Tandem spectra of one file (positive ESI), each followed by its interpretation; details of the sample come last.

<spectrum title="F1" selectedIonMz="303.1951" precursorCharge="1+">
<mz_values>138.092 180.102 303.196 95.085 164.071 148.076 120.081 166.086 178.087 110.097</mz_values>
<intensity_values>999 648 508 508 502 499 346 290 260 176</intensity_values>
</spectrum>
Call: By mass alone: 138.092 C8H12NO+, 110.097 C7H12N+, 95.085 C7H11+. RT 228 s.

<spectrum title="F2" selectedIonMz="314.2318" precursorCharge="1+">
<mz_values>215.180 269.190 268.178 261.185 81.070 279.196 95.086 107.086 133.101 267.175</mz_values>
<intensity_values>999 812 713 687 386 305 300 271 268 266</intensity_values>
<assignment>"C16H23+ (loss of CH9NO4)" "" "" "C17H25O2+ (loss of 2 H2O + NH3)" "C6H9+" "C17H27O3+ (loss of H2O + NH3)" "C7H11+" "C8H11+" "C10H13+ (loss of C7H19NO4)" ""</assignment>
</spectrum>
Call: Ion C17H32NO4+, likely [M+NH4]+ of C17H28O4; structure open. (p = 0.86). RT 229 s.

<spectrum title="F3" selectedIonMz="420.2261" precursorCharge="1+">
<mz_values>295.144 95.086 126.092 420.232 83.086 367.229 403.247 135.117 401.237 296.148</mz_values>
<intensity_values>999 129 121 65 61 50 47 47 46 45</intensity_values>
<assignment>"C18H19N2O2+ (loss of C7H11NO)" "C7H11+" "C7H12NO+" "precursor" "C6H11+" "" "" "C10H15+" "" ""</assignment>
</spectrum>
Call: Best ion formula, uncertain: C25H30N3O3+. (p = 0.71). RT 229 s.

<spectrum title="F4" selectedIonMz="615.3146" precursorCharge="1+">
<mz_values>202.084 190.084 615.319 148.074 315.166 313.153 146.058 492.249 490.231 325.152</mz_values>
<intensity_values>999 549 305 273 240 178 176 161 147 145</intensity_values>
<assignment>"C10H13NNaO2+" "C9H13NNaO2+" "precursor" "C7H11NNaO+" "C13H23N4O5+" "C16H22N2NaO3+" "C7H9NNaO+" "" "C26H33N3NaO5+ (loss of C7H11NO)" ""</assignment>
</spectrum>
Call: Tentatively Urobilinogen, CCC1=C(C)C(Cc2[nH]c(Cc3[nH]c(CC4NC(=O)C(C)=C4CC)c(C)c3CCC(=O)O)c(CCC(=O)O)c2C)NC1=O (C33H44N4O6, [M+Na]+). (p = 0.68). RT 229 s.
Candidates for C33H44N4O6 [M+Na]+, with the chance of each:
  Urobilinogen, CCC1=C(C)C(Cc2[nH]c(Cc3[nH]c(CC4NC(=O)C(C)=C4CC)c(C)c3CCC(=O)O)c(CCC(=O)O)c2C)NC1=O, p=0.68
  CCC1=C(C)C(Cc2[nH]c(Cc3[nH]c(CC4NC(=O)C(CC)=C4C)c(C)c3CCC(=O)O)c(CCC(=O)O)c2C)NC1=O, p=0.08
  not listed, p=0.24

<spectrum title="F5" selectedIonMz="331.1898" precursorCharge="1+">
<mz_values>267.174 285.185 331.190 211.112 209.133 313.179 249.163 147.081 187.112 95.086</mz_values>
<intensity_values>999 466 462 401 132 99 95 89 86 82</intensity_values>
<assignment>"C19H23O+ (loss of CH2O2 + H2O)" "C19H25O2+ (loss of CH2O2)" "precursor" "C15H15O+ (loss of C5H12O3)" "C16H17+ (loss of C4H10O4)" "C20H25O3+ (loss of H2O)" "C19H21+ (loss of CH6O4)" "C10H11O+ (loss of C10H16O3)" "C13H15O+ (loss of C7H12O3)" "C7H11+"</assignment>
</spectrum>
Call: [M+H]+ of C20H26O4; a weak lead is 15-Hydroxy-7-oxodehydroabietic acid, CC(C)(O)c1ccc2c(c1)C(=O)CC1C(C)(C(=O)O)CCCC21C or something close to it. Class: Prenol lipids. (p = 0.66). RT 230 s.
Candidates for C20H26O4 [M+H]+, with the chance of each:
  15-Hydroxy-7-oxodehydroabietic acid, CC(C)(O)c1ccc2c(c1)C(=O)CC1C(C)(C(=O)O)CCCC21C, p=0.24
  C=C(CO)c1ccc2c(c1)C(O)CC1C(C)(C(=O)O)CCCC21C, p=0.12
  not listed, p=0.64

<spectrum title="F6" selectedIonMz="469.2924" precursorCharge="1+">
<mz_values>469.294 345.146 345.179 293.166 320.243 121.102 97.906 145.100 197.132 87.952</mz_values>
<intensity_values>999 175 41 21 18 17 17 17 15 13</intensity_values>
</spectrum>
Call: Ion formula C27H42NaO5+; adduct and structure open. This ion alone may not settle the call. RT 231 s.

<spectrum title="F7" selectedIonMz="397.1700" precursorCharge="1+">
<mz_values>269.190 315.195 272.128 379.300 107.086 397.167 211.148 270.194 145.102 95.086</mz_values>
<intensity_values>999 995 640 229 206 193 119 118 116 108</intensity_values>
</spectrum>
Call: By mass alone: 145.102 C11H13+, 107.086 C8H11+, 95.086 C7H11+. RT 232 s.

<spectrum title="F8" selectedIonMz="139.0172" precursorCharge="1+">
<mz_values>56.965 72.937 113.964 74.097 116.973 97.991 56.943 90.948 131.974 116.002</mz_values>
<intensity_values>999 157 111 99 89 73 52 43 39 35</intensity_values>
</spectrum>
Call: Likely inorganic or metal-containing ion. (p = 0.80). RT 233 s.

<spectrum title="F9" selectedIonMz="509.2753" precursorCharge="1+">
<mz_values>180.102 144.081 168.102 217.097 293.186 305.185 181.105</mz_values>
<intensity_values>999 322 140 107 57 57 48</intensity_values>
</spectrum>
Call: By mass alone: 144.081 C10H10N+. Candidate ion formulas, none certain: C28H37N4O5+ (100% of fragment height). RT 233 s.

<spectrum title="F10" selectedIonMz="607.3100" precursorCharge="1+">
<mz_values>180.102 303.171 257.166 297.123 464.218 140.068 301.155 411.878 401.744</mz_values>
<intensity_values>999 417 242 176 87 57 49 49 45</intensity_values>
<assignment>"C10H14NO2+" "C17H23N2O3+" "C16H21N2O+" "C17H17N2O3+" "C26H30N3O5+ (loss of C7H13NO2)" "" "C17H21N2O3+" "" ""</assignment>
</spectrum>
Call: Best ion formula, uncertain: C33H43N4O7+. (p = 0.72). RT 234 s.

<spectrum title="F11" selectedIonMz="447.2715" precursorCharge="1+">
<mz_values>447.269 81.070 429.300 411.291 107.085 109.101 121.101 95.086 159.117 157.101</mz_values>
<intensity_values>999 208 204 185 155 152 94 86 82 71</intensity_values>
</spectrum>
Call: By mass alone: 159.117 C12H15+, 157.101 C12H13+, 121.101 C9H13+, 109.101 C8H13+, 107.085 C8H11+, 95.086 C7H11+, 81.070 C6H9+. RT 236 s.

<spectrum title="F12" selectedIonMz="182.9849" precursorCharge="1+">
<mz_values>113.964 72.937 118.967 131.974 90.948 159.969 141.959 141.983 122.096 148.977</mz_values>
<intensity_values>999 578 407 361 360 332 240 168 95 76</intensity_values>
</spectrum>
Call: Likely inorganic or metal-containing ion. (p = 0.80). RT 236 s.

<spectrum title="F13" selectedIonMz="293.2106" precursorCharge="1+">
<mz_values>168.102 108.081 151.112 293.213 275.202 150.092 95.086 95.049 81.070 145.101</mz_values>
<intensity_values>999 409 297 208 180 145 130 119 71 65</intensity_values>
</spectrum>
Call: Ion formula C18H29O3+; adduct and structure open. Some main peaks are unassigned, so the spectrum may be mixed. RT 237 s.

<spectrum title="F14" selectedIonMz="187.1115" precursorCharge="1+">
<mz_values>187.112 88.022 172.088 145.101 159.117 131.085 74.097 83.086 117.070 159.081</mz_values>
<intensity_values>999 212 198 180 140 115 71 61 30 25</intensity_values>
<assignment>"precursor" "" "C12H12O+•" "C11H13+ (loss of C2H2O)" "C12H15+ (loss of CO)" "C10H11+ (loss of C3H4O)" "" "C6H11+ (loss of C7H4O)" "C9H9+ (loss of C4H6O)" "C11H11O+ (loss of C2H4)"</assignment>
</spectrum>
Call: Best ion formula, uncertain: C13H15O+. (p = 0.78). RT 239 s.

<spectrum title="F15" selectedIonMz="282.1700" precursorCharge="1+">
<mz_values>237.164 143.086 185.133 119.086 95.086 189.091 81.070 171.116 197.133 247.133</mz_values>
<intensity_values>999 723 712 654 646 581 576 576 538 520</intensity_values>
<assignment>"" "C11H11+ (loss of C4H13NO4)" "C14H17+ (loss of CH7NO4)" "C9H11+ (loss of C6H13NO4)" "C7H11+ (loss of C8H13NO4)" "C12H13O2+ (loss of C3H11NO2)" "C6H9+" "C13H15+ (loss of C2H9NO4)" "" "C15H19O3+ (loss of H2O + NH3)"</assignment>
</spectrum>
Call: Ion C15H24NO4+, likely [M+NH4]+ of C15H20O4; structure open. (p = 0.97). RT 240 s.

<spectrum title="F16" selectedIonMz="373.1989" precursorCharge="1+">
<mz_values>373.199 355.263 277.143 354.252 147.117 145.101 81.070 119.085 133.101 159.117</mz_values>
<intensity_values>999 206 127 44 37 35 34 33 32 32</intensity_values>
<assignment>"precursor" "" "C16H21O4+ (loss of C4H9NaO)" "" "C11H15+" "C11H13+" "C6H9+" "C9H11+" "C10H13+" "C12H15+"</assignment>
</spectrum>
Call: Ion C20H30NaO5+, likely [M+Na]+ of C20H30O5; structure open. (p = 0.78). RT 241 s.

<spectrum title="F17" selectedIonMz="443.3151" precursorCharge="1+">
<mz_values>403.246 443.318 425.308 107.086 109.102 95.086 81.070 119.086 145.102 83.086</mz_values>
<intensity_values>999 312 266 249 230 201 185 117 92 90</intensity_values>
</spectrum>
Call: Best ion formula, uncertain: C28H43O4+. RT 242 s.

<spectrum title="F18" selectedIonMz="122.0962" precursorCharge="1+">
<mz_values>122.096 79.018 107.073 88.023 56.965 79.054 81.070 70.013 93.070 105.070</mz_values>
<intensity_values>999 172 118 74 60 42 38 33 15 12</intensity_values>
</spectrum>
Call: Ion C8H12N+, likely [M+H]+ of C8H11N; structure open. RT 245 s.

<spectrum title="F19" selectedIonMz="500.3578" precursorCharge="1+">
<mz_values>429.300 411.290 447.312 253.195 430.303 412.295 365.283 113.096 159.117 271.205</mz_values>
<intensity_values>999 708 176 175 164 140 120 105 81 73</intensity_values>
<assignment>"C27H41O4+ (loss of H9NO3)" "C27H39O3+ (loss of H11NO4)" "C27H43O5+ (loss of 2 H2O + NH3)" "C19H25+" "" "" "C26H37O+ (loss of CH13NO6)" "C7H13O+" "C12H15+" "C19H27O+"</assignment>
</spectrum>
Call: [M+NH4]+ of C27H46O7; a weak lead is CC(CCC(=O)C(O)C(O)CO)C1CCC2C3C(O)CC4CC(O)CCC4(C)C3CC(O)C12C or something close to it. (p = 0.51). RT 246 s.

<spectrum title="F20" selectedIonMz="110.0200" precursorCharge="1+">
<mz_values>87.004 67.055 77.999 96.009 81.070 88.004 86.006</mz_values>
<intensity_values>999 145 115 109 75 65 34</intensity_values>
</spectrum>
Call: Likely magnesium adduct ion: MgC2H4N3O+. A better scan would help confirm this. (p = 0.90). RT 247 s.

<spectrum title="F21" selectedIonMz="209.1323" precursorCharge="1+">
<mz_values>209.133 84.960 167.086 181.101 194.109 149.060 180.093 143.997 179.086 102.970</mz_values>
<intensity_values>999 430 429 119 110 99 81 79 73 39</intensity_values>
<assignment>"precursor" "" "C13H11+ (loss of C3H6)" "C14H13+ (loss of C2H4)" "C15H14+•" "" "C14H12+•" "" "C14H11+ (loss of C2H6)" ""</assignment>
</spectrum>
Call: Best ion formula, uncertain: C16H17+. (p = 0.70). RT 248 s.

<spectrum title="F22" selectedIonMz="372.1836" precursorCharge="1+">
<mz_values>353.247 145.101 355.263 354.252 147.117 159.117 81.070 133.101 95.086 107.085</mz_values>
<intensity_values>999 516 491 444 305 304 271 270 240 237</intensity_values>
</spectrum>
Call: By mass alone: 159.117 C12H15+, 147.117 C11H15+, 145.101 C11H13+, 133.101 C10H13+, 107.085 C8H11+, 95.086 C7H11+, 81.070 C6H9+. RT 249 s.

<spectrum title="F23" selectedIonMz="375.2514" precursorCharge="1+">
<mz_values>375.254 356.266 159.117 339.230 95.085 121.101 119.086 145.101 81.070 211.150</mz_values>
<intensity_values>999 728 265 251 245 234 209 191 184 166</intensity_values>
<assignment>"precursor" "" "C12H15+" "" "C7H11+" "C9H13+" "C9H11+" "C11H13+" "C6H9+" ""</assignment>
</spectrum>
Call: Best ion formula, uncertain: C21H36NaO4+. A better scan would help confirm this. (p = 0.75). RT 249 s.
Candidates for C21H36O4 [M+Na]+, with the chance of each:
  9,11-methane-epoxy Prostaglandin F1alpha, CCCCCC(O)C=CC1C2CC(CO2)C1CCCCCCC(=O)O, p=0.12
  not listed, p=0.88

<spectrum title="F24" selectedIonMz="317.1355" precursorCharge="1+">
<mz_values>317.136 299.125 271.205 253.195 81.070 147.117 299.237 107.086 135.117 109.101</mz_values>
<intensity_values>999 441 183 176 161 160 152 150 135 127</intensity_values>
<assignment>"precursor" "C16H20NaO4+ (loss of H2O)" "" "" "C6H9+" "C11H15+ (loss of C5H7NaO5)" "" "C8H11+" "C10H15+ (loss of C6H7NaO5)" "C8H13+"</assignment>
</spectrum>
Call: Ion C16H22NaO5+, likely [M+Na]+ of C16H22O5; structure open. (p = 0.73). RT 250 s.

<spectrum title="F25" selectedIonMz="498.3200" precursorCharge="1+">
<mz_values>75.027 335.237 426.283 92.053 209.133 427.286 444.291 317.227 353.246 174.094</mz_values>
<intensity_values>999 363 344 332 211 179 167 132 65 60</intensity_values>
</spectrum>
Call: No confident match or formula. RT 252 s.

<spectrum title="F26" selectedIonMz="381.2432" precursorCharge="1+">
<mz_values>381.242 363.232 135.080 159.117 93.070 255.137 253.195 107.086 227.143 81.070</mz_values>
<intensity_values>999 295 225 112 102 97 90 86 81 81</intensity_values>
<assignment>"precursor" "C25H31O2+ (loss of H2O)" "C9H11O+" "C12H15+" "C7H9+" "C17H19O2+ (loss of C8H14O)" "C19H25+ (loss of C6H8O3)" "C8H11+" "C16H19O+ (loss of C9H14O2)" "C6H9+"</assignment>
</spectrum>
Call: Best ion formula, uncertain: C25H33O3+. (p = 0.64). RT 252 s.

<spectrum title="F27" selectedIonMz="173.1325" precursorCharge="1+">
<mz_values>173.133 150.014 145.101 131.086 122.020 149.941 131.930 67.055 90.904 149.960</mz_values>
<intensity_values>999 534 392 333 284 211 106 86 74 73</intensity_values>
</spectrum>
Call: Ion formula C13H17+; adduct and structure open. RT 253 s.

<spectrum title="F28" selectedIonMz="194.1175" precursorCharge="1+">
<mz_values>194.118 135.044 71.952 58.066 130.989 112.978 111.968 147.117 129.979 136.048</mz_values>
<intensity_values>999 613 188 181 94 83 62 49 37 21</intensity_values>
<assignment>"precursor" "C8H7O2+ (loss of C3H9N)" "" "C3H8N+ (loss of C8H8O2)" "" "" "" "" "" ""</assignment>
</spectrum>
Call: Ion C11H16NO2+, likely [M]+ of C11H16NO2; structure open. (p = 0.81). RT 253 s.
Candidates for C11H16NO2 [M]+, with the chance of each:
  (4-carboxyphenyl)methyl-trimethylazanium, C[N+](C)(C)Cc1ccc(C(=O)O)cc1, p=0.48
  (3-carboxyphenyl)methyl-trimethylazanium, C[N+](C)(C)Cc1cccc(C(=O)O)c1, p=0.03
  not listed, p=0.49

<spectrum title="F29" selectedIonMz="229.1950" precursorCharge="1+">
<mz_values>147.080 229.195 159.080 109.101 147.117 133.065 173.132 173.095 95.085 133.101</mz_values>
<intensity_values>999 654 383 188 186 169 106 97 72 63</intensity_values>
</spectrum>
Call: Best ion formula, uncertain: C17H25+. RT 253 s.

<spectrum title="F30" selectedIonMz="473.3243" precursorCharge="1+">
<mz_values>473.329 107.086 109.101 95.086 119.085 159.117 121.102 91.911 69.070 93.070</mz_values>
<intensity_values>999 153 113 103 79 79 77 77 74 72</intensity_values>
<assignment>"precursor" "C8H11+" "C8H13+" "C7H11+" "C9H11+" "C12H15+" "C9H13+" "" "C5H9+" "C7H9+"</assignment>
</spectrum>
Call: Ion formula C29H45O5+; adduct and structure open. A better scan would help confirm this. (p = 0.97). RT 254 s.

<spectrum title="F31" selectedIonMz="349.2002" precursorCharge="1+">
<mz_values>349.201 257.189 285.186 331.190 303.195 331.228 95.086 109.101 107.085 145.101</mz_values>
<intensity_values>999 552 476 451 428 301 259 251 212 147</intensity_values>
<assignment>"precursor" "" "C19H25O2+ (loss of CH2O2 + H2O)" "C20H27O4+ (loss of H2O)" "C19H27O3+ (loss of CH2O2)" "" "C7H11+" "C8H13+" "C8H11+" "C11H13+"</assignment>
</spectrum>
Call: Ion C20H29O5+, likely [M+H]+ of C20H28O5; structure open. (p = 0.82). RT 255 s.
Candidates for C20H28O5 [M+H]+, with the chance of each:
  Gibberellin A53, C=C1CC23CC1(O)CCC2C1(C)CCCC(C)(C(=O)O)C1C3C(=O)O, p=0.07
  Gibberellin A14, C=C1CC23CC1CCC2C1(C)CCC(O)C(C)(C(=O)O)C1C3C(=O)O, p=0.04
  not listed, p=0.89

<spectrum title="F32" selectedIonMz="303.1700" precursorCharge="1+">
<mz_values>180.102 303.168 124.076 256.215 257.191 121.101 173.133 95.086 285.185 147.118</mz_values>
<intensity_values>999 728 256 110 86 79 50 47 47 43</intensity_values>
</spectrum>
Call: By mass alone: 173.133 C13H17+, 124.076 C7H10NO+, 121.101 C9H13+. Candidate ion formulas, none certain: C17H23N2O3+ (73% of fragment height). RT 255 s.

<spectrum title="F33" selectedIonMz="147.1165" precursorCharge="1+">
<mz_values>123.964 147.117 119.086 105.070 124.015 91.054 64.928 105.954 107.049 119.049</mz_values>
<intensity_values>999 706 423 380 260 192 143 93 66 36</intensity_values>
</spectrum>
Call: Best ion formula, uncertain: C11H15+. RT 255 s.

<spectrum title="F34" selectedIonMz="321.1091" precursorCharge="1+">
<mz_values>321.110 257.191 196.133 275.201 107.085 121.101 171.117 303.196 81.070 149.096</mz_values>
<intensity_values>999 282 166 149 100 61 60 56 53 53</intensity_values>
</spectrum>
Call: Best ion formula, uncertain: C18H18NaO4+. A better scan would help confirm this. RT 257 s.

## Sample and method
Source: Rattus norvegicus
MS platform: Q Exactive
Preparation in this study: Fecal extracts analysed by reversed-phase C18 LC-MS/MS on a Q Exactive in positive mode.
Setting: normal light-dark cycle
Treatment: prebiotic diet
Material: feces
Project: ONR Primary - Rat - fecal
Tags: ONR, Stool, metabolomics, sleep, GNPS
